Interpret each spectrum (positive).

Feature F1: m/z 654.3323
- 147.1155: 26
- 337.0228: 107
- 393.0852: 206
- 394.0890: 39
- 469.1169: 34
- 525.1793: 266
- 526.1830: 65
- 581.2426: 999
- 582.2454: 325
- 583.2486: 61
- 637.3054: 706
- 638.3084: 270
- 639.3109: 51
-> Ranked ion formulas (unconfirmed): C39H45FN3O5+ (score 0.09, explains 90%); C30H56NO10S2+ (score 0.09, explains 88%). It comes off at 487 s.

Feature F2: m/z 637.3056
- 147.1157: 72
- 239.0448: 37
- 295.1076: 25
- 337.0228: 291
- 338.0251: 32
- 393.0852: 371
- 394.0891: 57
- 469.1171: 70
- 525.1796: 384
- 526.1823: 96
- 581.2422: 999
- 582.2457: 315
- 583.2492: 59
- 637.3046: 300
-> Precursor loses C4H8 to 581.2422. Small ions: 147.1157 C11H15+. It comes off at 487 s.

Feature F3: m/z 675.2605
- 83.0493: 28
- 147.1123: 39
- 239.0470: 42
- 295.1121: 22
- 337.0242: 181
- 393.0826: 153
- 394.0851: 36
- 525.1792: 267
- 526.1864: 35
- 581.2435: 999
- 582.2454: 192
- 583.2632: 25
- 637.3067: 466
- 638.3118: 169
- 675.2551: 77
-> Best ion formula, uncertain: C33H50KO8P2+. It comes off at 488 s.

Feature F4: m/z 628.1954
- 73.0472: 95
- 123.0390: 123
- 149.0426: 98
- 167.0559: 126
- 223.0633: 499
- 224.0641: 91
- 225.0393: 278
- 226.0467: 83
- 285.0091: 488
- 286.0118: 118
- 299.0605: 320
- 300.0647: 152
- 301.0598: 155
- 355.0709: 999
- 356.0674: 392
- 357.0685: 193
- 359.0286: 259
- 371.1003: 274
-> Reads as siloxane background ion. Confidence 0.95. It comes off at 530 s.

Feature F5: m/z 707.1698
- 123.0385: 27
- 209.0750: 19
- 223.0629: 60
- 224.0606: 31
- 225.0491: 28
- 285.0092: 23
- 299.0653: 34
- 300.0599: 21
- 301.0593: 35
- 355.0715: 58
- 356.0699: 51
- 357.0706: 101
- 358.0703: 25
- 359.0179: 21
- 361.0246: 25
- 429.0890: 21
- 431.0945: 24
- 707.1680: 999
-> Reads as siloxane background ion. A better scan would help confirm this. Confidence 0.93. It comes off at 558 s.

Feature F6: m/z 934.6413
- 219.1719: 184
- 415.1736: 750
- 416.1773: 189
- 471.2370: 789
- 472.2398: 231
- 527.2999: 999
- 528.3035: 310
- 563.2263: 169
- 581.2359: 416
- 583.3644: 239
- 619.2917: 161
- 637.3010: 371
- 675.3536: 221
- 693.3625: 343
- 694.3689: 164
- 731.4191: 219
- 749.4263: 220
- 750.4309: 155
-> Best ion formula, uncertain: C56H88NO10+. A better scan would help confirm this. Confidence 0.77. It comes off at 564 s.
Peak formulas, by exact mass: 219.1719 C15H23O+; 471.2370 C30H33NO4+•; 527.2999 C34H41NO4+•; 581.2359 C32H37O10+; 583.3644 C31H53NO9+•; 750.4309 C44H62O10+•

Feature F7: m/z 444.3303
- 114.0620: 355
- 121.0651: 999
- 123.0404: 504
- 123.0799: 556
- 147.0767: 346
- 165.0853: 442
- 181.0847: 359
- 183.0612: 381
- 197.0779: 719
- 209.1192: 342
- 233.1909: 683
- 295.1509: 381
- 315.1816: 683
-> Best ion formula, uncertain: C24H46NO6+. It comes off at 612 s.

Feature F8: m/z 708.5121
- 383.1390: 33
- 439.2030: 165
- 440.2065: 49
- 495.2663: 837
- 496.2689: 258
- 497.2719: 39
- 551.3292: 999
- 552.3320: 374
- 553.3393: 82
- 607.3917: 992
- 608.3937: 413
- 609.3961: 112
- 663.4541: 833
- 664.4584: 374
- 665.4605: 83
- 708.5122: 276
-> Ranked ion formulas (unconfirmed): C51H66NO+ (score 0.20, explains 87%). It comes off at 654 s.

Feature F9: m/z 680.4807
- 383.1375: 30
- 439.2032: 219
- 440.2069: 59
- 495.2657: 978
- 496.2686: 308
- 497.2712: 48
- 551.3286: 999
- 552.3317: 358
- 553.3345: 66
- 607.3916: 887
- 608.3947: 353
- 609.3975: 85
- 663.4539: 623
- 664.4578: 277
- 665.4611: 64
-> Best ion formula, uncertain: C42H67NO4P+. It comes off at 655 s.

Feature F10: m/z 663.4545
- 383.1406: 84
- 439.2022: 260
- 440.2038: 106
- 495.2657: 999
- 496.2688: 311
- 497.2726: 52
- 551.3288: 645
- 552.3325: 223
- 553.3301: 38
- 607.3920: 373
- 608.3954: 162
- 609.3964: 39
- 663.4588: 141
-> Best ion formula, uncertain: C42H64O4P+. Another ion of the same compound would help confirm this. It comes off at 655 s.

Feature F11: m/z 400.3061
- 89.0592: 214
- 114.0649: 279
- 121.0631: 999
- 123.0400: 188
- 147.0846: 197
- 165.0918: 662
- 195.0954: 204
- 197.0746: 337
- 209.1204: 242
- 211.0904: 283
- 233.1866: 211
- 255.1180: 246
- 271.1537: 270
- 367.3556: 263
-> The ion is C22H42NO5+. A better scan would help confirm this. It comes off at 657 s.

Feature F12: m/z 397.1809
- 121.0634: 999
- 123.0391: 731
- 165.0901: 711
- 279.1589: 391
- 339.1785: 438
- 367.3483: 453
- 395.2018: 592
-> [M+H]+ of C21H26F2O5; best candidate, uncertain: CC12C=CC(=O)C=C1C(F)CC1C3CCC(O)(C(=O)CO)C3(C)CC(O)C12F. It comes off at 679 s.

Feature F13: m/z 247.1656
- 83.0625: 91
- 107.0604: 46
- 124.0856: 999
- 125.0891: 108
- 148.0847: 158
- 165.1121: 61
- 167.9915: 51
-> Best ion formula, uncertain: C12H19N6+. Confidence 0.74. It comes off at 725 s.
Peak formulas, by exact mass: 107.0604 C6H7N2+; 124.0856 C6H10N3+; 148.0847 C8H10N3+ loss of C4H9N3; 165.1121 C8H13N4+ loss of C4H6N2

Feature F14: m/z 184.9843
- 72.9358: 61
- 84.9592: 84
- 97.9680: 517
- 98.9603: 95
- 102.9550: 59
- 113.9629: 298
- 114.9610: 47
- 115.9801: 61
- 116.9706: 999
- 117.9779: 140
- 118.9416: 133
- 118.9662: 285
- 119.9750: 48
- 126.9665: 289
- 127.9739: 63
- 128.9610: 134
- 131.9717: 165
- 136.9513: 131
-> Reads as inorganic or metal-containing ion. Confidence 0.80. It comes off at 733 s.

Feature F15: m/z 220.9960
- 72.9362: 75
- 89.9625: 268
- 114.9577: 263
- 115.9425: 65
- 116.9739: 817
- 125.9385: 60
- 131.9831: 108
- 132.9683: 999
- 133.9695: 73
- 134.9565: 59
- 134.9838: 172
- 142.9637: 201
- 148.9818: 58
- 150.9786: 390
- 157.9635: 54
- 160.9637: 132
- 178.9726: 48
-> Reads as inorganic or metal-containing ion. Confidence 0.80. It comes off at 743 s.

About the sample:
Sample origin: Homo sapiens
MS platform: maXis
Treatment: flash freeze
Material: urine
Title: Urine Storage Study 5.16.22
